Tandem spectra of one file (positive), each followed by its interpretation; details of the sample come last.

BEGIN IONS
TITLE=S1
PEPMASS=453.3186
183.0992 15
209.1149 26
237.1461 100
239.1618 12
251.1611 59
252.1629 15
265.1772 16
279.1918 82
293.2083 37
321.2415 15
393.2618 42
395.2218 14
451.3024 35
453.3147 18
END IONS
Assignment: Fragment formulas: 393.2618 C21H38NaO5+, 279.1918 C15H28NaO3+, 251.1611 C13H24NaO3+, 237.1461 C12H22NaO3+. Best ion formula, uncertain: C24H46NaO6+. Retention time: 4.3 min.

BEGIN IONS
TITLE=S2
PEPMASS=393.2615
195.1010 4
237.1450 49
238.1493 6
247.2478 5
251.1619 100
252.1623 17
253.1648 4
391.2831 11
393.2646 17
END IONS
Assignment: No formula scored well. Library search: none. Retention time: 4.3 min.

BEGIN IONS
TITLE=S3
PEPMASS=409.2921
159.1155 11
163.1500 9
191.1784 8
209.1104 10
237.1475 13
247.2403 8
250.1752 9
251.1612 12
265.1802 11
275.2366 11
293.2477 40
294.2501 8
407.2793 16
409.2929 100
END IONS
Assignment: Best ion formula, uncertain: C22H42NaO5+. Another ion of the same compound would help confirm this. Retention time: 4.3 min.

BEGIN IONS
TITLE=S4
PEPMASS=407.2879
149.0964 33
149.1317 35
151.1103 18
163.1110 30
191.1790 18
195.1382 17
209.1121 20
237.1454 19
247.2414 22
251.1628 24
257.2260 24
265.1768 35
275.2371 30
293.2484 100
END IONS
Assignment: Low-mass fragments fit 149.0964 C10H13O+. No formula scored well. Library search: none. Retention time: 4.4 min.

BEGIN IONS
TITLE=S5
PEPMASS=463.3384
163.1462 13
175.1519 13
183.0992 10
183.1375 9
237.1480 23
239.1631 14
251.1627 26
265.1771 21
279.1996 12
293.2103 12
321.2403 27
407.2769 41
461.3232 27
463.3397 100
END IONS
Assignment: Best ion formula, uncertain: C26H48NaO5+. This scan alone may not settle the call. Retention time: 4.5 min.

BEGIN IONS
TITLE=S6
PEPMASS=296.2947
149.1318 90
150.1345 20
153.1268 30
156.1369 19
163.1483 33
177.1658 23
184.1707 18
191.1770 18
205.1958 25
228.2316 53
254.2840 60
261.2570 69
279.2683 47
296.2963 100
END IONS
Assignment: Neutral losses: NH3 to 279.2683, H2O + NH3 to 261.2570, C2H2O to 254.2840, C5H8 to 228.2316. Ranked ion formulas (unconfirmed): C19H38NO+ 0.94. The first would be C19H37NO as [M+H]+. If C19H38NO+: main product ions: 261.2570 C19H33+, 254.2840 C17H36N+. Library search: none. Retention time: 4.5 min.

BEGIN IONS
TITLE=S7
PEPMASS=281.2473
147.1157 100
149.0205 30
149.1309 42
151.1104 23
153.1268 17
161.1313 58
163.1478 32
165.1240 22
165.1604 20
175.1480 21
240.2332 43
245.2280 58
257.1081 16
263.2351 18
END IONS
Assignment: Neutral losses: H2O to 263.2351. Ion formula C18H33O2+; adduct and structure open. This scan alone may not settle the call. Some main peaks are unassigned, so the spectrum may be mixed. Retention time: 4.5 min.

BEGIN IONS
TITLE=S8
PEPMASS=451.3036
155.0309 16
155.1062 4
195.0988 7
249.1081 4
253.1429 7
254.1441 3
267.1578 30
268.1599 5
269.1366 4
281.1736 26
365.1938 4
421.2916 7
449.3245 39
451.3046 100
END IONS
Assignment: Neutral losses: CH2O to 421.2916. Peaks explained: 281.1736 C16H25O4+, 267.1578 C15H23O4+, 195.0988 C9H16NaO3+, 155.0309 C5H8NaO4+. Likely formula C24H44O6 ([M+Na]+, ion C24H44NaO6+). Retention time: 4.5 min.
Structure candidates for C24H44O6 [M+Na]+, most likely first: Sorbitan monooleate, CCCCCCCCC=CCCCCCCCC(=O)OCC(O)C1OCC(O)C1O 0.06; Triheptanoin, CCCCCCC(=O)OCC(COC(=O)CCCCCC)OC(=O)CCCCCC 0.05; not listed 0.89

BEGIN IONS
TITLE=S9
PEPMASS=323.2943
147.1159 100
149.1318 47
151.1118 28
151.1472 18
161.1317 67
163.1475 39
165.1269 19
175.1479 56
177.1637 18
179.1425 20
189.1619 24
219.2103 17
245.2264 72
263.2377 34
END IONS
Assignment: Peaks explained: 263.2377 C18H31O+, 245.2264 C18H29+, 175.1479 C13H19+, 163.1475 C12H19+, 161.1317 C12H17+, 147.1159 C11H15+. A weak lead: FA 18:2 ester of isopropanol, C21H38O2, [M+H]+. Retention time: 4.6 min.

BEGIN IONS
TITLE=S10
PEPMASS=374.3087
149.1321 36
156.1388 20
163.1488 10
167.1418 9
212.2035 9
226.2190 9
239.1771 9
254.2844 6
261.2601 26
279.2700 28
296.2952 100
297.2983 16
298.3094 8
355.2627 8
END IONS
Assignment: No formula scored well. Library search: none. Retention time: 4.7 min.

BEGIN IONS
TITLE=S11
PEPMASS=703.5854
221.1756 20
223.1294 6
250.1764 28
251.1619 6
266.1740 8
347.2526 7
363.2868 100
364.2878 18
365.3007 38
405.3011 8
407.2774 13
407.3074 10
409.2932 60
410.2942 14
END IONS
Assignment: Fragments: 409.2932 C24H41O5+, 407.2774 C24H39O5+, 405.3011 C25H41O4+. Best ion formula, uncertain: C44H79O6+. Retention time: 4.7 min.

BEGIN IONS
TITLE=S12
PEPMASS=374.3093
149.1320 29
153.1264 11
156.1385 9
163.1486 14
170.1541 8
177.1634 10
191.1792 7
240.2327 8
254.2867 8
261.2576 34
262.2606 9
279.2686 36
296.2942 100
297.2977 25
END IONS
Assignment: Low-mass fragments fit 170.1541 C10H20NO+, 163.1486 C12H19+, 156.1385 C9H18NO+. No formula scored well. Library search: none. Retention time: 4.7 min.

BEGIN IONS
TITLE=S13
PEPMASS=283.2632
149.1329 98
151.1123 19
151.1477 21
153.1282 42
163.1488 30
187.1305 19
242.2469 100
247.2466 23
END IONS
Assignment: Fragments: 151.1477 C11H19+, 151.1123 C10H15O+. Likely formula C18H34O2 ([M+H]+, ion C18H35O2+). Retention time: 4.8 min.

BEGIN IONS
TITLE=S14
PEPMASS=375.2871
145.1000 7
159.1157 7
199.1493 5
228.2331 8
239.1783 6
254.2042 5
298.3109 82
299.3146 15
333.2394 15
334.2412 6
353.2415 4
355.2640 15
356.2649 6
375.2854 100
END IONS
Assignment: Neutral losses: C3H6 to 333.2394. Ion formula C22H40NaO3+; adduct and structure open. Another ion of the same compound would help confirm this. Retention time: 4.9 min.

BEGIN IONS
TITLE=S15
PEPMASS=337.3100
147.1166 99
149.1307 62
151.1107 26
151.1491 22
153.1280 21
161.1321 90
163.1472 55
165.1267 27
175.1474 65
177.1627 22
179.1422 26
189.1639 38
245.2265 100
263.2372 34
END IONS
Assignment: Fragments: 263.2372 C18H31O+, 175.1474 C13H19+, 165.1267 C11H17O+, 163.1472 C12H19+, 161.1321 C12H17+, 147.1166 C11H15+. Likely formula C22H40O2 ([M+H]+, ion C22H41O2+). Retention time: 5.0 min.

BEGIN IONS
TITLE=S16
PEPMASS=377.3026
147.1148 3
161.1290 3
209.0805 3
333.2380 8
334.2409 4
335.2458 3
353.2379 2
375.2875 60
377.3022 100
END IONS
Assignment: Ion formula C22H42NaO3+; adduct and structure open. Another ion of the same compound would help confirm this. Retention time: 5.0 min.

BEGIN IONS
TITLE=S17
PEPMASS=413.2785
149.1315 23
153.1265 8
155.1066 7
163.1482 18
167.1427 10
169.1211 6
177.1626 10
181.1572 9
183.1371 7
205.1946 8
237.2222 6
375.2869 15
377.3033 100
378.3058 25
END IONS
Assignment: Low-mass fragments fit 167.1427 C11H19O+, 163.1482 C12H19+, 155.1066 C9H15O2+. No formula scored well. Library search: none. Retention time: 5.0 min.

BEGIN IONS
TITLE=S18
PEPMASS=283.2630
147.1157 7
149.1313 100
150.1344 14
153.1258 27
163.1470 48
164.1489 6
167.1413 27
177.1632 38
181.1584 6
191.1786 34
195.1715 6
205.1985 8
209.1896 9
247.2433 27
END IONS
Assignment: Ion formula C18H35O2+; adduct and structure open. This scan alone may not settle the call. Some main peaks are unassigned, so the spectrum may be mixed. Retention time: 5.1 min.

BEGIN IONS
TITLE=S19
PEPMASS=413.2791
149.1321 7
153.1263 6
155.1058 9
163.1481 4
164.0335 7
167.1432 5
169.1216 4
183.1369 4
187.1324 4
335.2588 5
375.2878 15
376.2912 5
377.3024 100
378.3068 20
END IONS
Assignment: Neutral losses: HCl to 377.3024. No formula scored well. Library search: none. Retention time: 5.1 min.

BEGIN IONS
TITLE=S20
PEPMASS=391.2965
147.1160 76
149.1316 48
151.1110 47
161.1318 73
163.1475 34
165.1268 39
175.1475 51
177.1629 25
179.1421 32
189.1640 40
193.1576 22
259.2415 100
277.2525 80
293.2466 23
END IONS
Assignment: Ranked ion formulas (unconfirmed): C23H39N2O3+ 0.56; C21H44O4P+ 0.09. The first would be C23H38N2O3 as [M+H]+. If C23H39N2O3+: fragment formulas: 277.2525 C19H33O+, 259.2415 C19H31+, 175.1475 C13H19+, 161.1318 C12H17+, 151.1110 C10H15O+, 147.1160 C11H15+. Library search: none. Retention time: 5.1 min.

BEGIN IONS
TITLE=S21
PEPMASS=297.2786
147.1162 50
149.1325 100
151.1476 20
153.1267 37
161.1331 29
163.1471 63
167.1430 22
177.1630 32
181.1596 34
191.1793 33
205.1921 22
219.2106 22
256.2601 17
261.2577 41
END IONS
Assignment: Neutral losses: 2 H2O to 261.2577. Best ion formula, uncertain: C19H37O2+. Another ion of the same compound would help confirm this. Retention time: 5.1 min.

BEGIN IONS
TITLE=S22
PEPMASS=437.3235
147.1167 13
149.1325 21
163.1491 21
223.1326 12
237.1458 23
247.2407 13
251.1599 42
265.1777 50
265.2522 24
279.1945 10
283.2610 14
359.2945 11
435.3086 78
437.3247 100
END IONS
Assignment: Low-mass fragments fit 147.1167 C11H15+. No formula scored well. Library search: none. Retention time: 5.1 min.

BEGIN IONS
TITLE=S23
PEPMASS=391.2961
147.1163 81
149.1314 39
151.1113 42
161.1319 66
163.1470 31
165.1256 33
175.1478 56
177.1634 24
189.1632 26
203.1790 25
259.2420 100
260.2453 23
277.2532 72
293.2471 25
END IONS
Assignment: Ranked ion formulas (unconfirmed): C23H39N2O3+ 0.54. The first would be C23H38N2O3 as [M+H]+. If C23H39N2O3+: peaks explained: 277.2532 C19H33O+, 259.2420 C19H31+, 147.1163 C11H15+. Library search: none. Retention time: 5.2 min.

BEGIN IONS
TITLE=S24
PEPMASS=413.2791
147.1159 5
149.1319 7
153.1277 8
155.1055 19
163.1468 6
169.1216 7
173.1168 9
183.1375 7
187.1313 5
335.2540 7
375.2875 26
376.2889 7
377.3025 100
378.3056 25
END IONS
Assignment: Neutral losses: HCl to 377.3025. Low-mass fragments fit 153.1277 C10H17O+, 147.1159 C11H15+. No formula scored well. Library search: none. Retention time: 5.2 min.

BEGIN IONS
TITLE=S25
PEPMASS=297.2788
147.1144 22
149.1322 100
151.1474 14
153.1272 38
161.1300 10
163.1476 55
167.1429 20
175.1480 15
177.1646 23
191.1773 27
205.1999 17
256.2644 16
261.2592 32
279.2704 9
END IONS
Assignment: Best ion formula, uncertain: C19H37O2+. Another ion of the same compound would help confirm this. Retention time: 5.2 min.

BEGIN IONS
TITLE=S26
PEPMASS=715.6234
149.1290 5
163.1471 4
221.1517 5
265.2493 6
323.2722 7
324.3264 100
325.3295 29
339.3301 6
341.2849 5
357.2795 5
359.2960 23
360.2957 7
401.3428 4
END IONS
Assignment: Best ion formula, uncertain: C46H83O5+. This scan alone may not settle the call. Some main peaks are unassigned, so the spectrum may be mixed. Retention time: 5.2 min.

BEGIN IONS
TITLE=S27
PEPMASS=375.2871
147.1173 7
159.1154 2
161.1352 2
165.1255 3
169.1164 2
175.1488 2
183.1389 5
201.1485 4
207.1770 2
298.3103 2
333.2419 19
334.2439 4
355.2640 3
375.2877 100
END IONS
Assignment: Best ion formula, uncertain: C22H40NaO3+. Another ion of the same compound would help confirm this. Retention time: 5.3 min.

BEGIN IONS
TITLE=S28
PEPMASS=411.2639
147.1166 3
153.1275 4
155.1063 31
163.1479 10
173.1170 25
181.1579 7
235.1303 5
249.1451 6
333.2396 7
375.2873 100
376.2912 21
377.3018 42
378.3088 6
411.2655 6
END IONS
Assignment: Neutral losses: HCl to 375.2873. Low-mass fragments fit 173.1170 C9H17O3+, 163.1479 C12H19+, 155.1063 C9H15O2+. No formula scored well. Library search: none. Retention time: 5.3 min.

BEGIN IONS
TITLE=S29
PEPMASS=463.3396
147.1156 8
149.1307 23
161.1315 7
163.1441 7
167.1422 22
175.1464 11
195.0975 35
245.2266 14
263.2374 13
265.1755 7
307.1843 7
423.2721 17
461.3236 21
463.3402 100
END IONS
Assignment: Low-mass fragments fit 163.1441 C7H19N2O2+, 161.1315 C12H17+. No formula scored well. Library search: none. Retention time: 5.4 min.

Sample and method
Acquired on: maXis
Method: LC-MS/MS, maXis Q-ToF, positive mode
Material: synthetic acyl ester mixture with fatty acid C19:1
Run type: standard
Data set: Synthetic mixtures of acyl esters
Keywords: acyl esters, lipid
MassIVE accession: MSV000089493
